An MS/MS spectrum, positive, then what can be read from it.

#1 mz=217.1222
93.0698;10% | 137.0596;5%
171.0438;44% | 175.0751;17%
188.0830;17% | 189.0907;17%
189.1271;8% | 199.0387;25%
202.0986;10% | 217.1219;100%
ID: Ion formula C14H17O2+; adduct and structure open. (p = 0.94). Retention 3.8 min.
Annotated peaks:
  93.0698 C7H9+
  137.0596 C8H9O2+ (loss of C6H8)
  175.0751 C11H11O2+ (loss of C3H6)
  188.0830 C12H12O2+•
  189.0907 C12H13O2+ (loss of C2H4)
  189.1271 C13H17O+ (loss of CO)
  202.0986 C13H14O2+•
  217.1219 C14H17O2+ (precursor)

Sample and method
Source given for the study: Alternaria
Mass spectrometer: Q Exactive
Study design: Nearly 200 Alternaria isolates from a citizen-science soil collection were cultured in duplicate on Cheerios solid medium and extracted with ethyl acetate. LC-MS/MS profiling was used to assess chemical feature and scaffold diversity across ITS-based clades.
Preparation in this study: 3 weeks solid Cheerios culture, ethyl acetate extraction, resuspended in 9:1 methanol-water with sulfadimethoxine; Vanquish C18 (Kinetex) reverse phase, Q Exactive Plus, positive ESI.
Time: 3 weeks
Material: fungal culture extract
Extract: ethyl acetate
Method: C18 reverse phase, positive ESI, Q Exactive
Data set: Chemical and Genetic Fungal Diversity
